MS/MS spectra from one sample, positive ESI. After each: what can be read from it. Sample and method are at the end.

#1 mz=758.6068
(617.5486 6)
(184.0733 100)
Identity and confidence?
C43H85NO7P+; most likely C43H84NO7P as [M+H]+. No structure assigned. Class: Glycerophospholipids. Confidence 0.85.
Peak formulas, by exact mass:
- 617.5486 = C40H73O4+ (C3H12NO3P lost)
- 184.0733 = C5H15NO4P+

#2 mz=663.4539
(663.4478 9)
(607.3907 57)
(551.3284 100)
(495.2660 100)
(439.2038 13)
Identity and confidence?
Likely Tris(2,4-di-tert-butylphenyl)phosphate, CC(C)(C)c1ccc(OP(=O)(Oc2ccc(C(C)(C)C)cc2C(C)(C)C)Oc2ccc(C(C)(C)C)cc2C(C)(C)C)c(C(C)(C)C)c1 (C42H63O4P, [M+H]+). Confidence 0.80.
Peak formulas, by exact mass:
- 663.4478 = C42H64O4P+ (precursor)
- 607.3907 = C38H56O4P+ (C4H8 lost)
- 551.3284 = C34H48O4P+ (C8H16 lost)
- 495.2660 = C30H40O4P+ (C12H24 lost)
- 439.2038 = C26H32O4P+
Structure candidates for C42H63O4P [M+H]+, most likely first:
- 0.80 Tris(2,4-di-tert-butylphenyl)phosphate, CC(C)(C)c1ccc(OP(=O)(Oc2ccc(C(C)(C)C)cc2C(C)(C)C)Oc2ccc(C(C)(C)C)cc2C(C)(C)C)c(C(C)(C)C)c1
- 0.04 tris(3,5-ditert-butylphenyl) phosphate, CC(C)(C)c1cc(OP(=O)(Oc2cc(C(C)(C)C)cc(C(C)(C)C)c2)Oc2cc(C(C)(C)C)cc(C(C)(C)C)c2)cc(C(C)(C)C)c1
- 0.16 other

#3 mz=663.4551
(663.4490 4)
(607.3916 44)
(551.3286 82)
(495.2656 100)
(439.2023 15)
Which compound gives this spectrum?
Likely Tris(2,4-di-tert-butylphenyl)phosphate, CC(C)(C)c1ccc(OP(=O)(Oc2ccc(C(C)(C)C)cc2C(C)(C)C)Oc2ccc(C(C)(C)C)cc2C(C)(C)C)c(C(C)(C)C)c1 (C42H63O4P, [M+H]+). Class: Organic phosphoric acids and derivatives. Confidence 0.80.
Peak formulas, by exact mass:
- 663.4490 = C42H64O4P+ (precursor)
- 607.3916 = C38H56O4P+ (C4H8 lost)
- 551.3286 = C34H48O4P+ (C8H16 lost)
- 495.2656 = C30H40O4P+ (C12H24 lost)
- 439.2023 = C26H32O4P+
Structure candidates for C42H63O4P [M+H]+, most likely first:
- 0.80 Tris(2,4-di-tert-butylphenyl)phosphate, CC(C)(C)c1ccc(OP(=O)(Oc2ccc(C(C)(C)C)cc2C(C)(C)C)Oc2ccc(C(C)(C)C)cc2C(C)(C)C)c(C(C)(C)C)c1
- 0.04 tris(3,5-ditert-butylphenyl) phosphate, CC(C)(C)c1cc(OP(=O)(Oc2cc(C(C)(C)C)cc(C(C)(C)C)c2)Oc2cc(C(C)(C)C)cc(C(C)(C)C)c2)cc(C(C)(C)C)c1
- 0.16 other

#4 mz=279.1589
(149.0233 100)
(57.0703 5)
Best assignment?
C16H23O4+; most likely C16H22O4 as [M+H]+. No structure assigned. Confidence 0.77.
Peak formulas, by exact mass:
- 149.0233 = C8H5O3+ (C8H18O lost)
- 57.0703 = C4H9+
Structure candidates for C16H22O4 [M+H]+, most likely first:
- 0.26 Octyl hydrogen phthalate, CCCCCCCCOC(=O)c1ccccc1C(=O)O
- 0.10 Dibutyl phthalate, CCCCOC(=O)c1ccccc1C(=O)OCCCC
- 0.08 Diisobutyl phthalate, CC(C)COC(=O)c1ccccc1C(=O)OCC(C)C
- 0.56 other

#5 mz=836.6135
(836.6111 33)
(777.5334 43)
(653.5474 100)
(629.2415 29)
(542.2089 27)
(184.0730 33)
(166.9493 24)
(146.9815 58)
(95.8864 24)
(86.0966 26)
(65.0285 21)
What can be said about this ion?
Probably PC 38:2, C46H88NO8P, as [M+Na]+. Another ion of the same compound would help confirm this. Confidence 0.89.
Peak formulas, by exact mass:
- 836.6111 = C46H88NNaO8P+ (precursor)
- 146.9815 = C2H5NaO4P+
- 86.0966 = C5H12N+

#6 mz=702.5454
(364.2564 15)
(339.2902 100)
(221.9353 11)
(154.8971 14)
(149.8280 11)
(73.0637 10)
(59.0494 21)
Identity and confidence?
Ion formula probably C39H77NO7P+. Class: Glycerophospholipids. A better scan would help confirm this. Confidence 0.90.
Peak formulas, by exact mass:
- 339.2902 = C21H39O3+
- 59.0494 = C3H7O+

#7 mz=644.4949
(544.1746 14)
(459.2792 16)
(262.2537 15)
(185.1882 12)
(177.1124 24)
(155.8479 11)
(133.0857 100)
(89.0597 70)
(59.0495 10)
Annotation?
C32H70NO11+; most likely C32H66O11 as [M+NH4]+. No structure assigned. Class: Organooxygen compounds. Confidence 0.86.
Peak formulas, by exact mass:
- 459.2792 = C20H43O11+ (C12H27N lost)
- 262.2537 = C18H32N+
- 177.1124 = C8H17O4+
- 133.0857 = C6H13O3+
- 89.0597 = C4H9O2+
- 59.0495 = C3H7O+
Structure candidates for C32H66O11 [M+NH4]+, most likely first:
- 0.37 CCCCCCCCCCCCOCCOCCOCCOCCOCCOCCOCCOCCOCCOCCO
- 0.06 CC(C)CC(C)CC(CC(C)C)OCCOCCOCCOCCOCCOCCOCCOCCOCCOCCO
- 0.04 CCCCCCCCCCC(C)OCCOCCOCCOCCOCCOCCOCCOCCOCCOCCO (in silico)
- 0.53 other

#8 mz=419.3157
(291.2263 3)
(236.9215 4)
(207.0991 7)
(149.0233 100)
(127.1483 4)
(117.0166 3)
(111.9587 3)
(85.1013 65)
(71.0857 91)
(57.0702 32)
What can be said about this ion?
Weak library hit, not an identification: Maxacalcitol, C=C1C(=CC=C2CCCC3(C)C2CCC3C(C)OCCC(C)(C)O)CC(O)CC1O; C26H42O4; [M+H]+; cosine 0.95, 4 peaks. Ranked ion formulas (unconfirmed): C26H43O4+, score 0.88. Under C26H43O4+: fragment formulas: 149.0233 C8H5O3+, 127.1483 C9H19+, 85.1013 C6H13+, 71.0857 C5H11+, 57.0702 C4H9+.

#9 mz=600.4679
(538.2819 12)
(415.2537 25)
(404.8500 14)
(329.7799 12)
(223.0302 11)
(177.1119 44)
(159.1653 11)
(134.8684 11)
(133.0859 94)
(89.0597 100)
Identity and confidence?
[M+NH4]+ of C30H62O10; probably Polidocanol, CCCCCCCCCCCCOCCOCCOCCOCCOCCOCCOCCOCCOCCO or a near isomer. Class: Organooxygen compounds. Confidence 0.70.
Peak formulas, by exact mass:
- 415.2537 = C18H39O10+ (C12H27N lost)
- 177.1119 = C8H17O4+
- 133.0859 = C6H13O3+
- 89.0597 = C4H9O2+
Structure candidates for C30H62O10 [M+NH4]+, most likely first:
- 0.70 Polidocanol, CCCCCCCCCCCCOCCOCCOCCOCCOCCOCCOCCOCCOCCO
- 0.30 other

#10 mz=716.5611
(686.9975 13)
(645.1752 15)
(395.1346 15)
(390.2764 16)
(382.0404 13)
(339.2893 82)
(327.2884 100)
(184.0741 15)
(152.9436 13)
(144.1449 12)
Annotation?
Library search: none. Ranked ion formulas (unconfirmed): C40H79NO7P+, score 0.36.

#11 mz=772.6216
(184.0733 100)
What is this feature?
C44H87NO7P+; most likely C44H86NO7P as [M+H]+. No structure assigned. Class: Glycerophospholipids. Confidence 0.84.
Peak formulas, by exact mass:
- 184.0733 = C5H15NO4P+

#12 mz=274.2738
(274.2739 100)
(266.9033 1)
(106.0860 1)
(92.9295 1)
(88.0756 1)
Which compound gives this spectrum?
Composition C16H36NO2+; not identified further. Confidence 1.00.
Peak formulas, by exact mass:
- 274.2739 = C16H36NO2+ (precursor)
- 106.0860 = C4H12NO2+ (C12H24 lost)
- 88.0756 = C4H10NO+ (C12H26O lost)
Structure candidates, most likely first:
- 0.30 Palmitic acid, CCCCCCCCCCCCCCCC(=O)O as [M+NH4]+
- 0.07 Lauryldiethanolamine, CCCCCCCCCCCCN(CCO)CCO as [M+H]+
- 0.63 other

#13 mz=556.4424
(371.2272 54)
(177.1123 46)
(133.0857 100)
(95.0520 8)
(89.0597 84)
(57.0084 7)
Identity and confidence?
[M+NH4]+ of C28H58O9; probably Octaethylene glycol monododecyl ether, CCCCCCCCCCCCOCCOCCOCCOCCOCCOCCOCCOCCO or a near isomer. Confidence 0.75.
Peak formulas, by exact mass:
- 371.2272 = C16H35O9+ (C12H27N lost)
- 177.1123 = C8H17O4+
- 133.0857 = C6H13O3+
- 89.0597 = C4H9O2+
Structure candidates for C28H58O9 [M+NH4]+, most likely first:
- 0.75 Octaethylene glycol monododecyl ether, CCCCCCCCCCCCOCCOCCOCCOCCOCCOCCOCCOCCO
- 0.25 other

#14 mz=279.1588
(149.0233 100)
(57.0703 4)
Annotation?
Tentatively Dibutyl phthalate, CCCCOC(=O)c1ccccc1C(=O)OCCCC or a related isomer (C16H22O4, [M+H]+). Class: Benzene and substituted derivatives. Confidence 0.52.
Peak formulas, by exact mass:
- 149.0233 = C8H5O3+ (C8H18O lost)
Structure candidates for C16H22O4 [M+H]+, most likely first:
- 0.47 Dibutyl phthalate, CCCCOC(=O)c1ccccc1C(=O)OCCCC
- 0.12 Octyl hydrogen phthalate, CCCCCCCCOC(=O)c1ccccc1C(=O)O
- 0.06 Diisobutyl phthalate, CC(C)COC(=O)c1ccccc1C(=O)OCC(C)C
- 0.04 Butyl isobutyl phthalate, CCCCOC(=O)c1ccccc1C(=O)OCC(C)C
- 0.31 other

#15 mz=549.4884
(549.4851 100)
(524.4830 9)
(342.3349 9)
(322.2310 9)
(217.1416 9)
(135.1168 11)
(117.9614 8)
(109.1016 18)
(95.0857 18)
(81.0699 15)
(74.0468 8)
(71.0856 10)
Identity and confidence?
Ion formula probably C35H65O4+. Confidence 0.71.
Peak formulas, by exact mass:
- 549.4851 = C35H65O4+ (precursor)
- 135.1168 = C10H15+
- 109.1016 = C8H13+
- 95.0857 = C7H11+
- 81.0699 = C6H9+
- 71.0856 = C5H11+

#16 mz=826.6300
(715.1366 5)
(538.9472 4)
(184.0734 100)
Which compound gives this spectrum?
C47H89NO8P+; most likely C47H88NO8P as [M+H]+. No structure assigned. Class: Glycerophospholipids. Confidence 0.81.
Peak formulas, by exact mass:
- 184.0734 = C5H15NO4P+

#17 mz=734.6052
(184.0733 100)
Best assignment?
Probably PC O-33:0, C41H84NO7P, as [M+H]+. Confidence 0.81.
Peak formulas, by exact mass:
- 184.0733 = C5H15NO4P+

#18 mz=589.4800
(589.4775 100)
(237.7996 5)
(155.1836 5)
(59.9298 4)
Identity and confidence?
Composition C35H66NaO5+; not identified further. Another ion of the same compound would help confirm this.

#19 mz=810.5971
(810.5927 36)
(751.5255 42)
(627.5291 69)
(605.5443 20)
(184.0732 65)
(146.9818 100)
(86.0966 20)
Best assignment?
Probably PC 36:1, C44H86NO8P, as [M+Na]+. Another ion of the same compound would help confirm this. Confidence 0.86.
Peak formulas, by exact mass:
- 810.5927 = C44H86NNaO8P+ (precursor)
- 751.5255 = C41H77NaO8P+ (C3H9N lost)
- 146.9818 = C2H5NaO4P+
- 86.0966 = C5H12N+

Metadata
Species: Homo sapiens
Mass spectrometer: Thermo Q Exactive Orbitrap
Sample: material: prostate cancer cells; extract: butanol-methanol 1:1; genotype: wild type control; strain: 22Rv1; chromatography: Reversed phase; Acquity CSH C18 (100 x 2.1mm, 1.7um); condition: 22rv1_CTL
Data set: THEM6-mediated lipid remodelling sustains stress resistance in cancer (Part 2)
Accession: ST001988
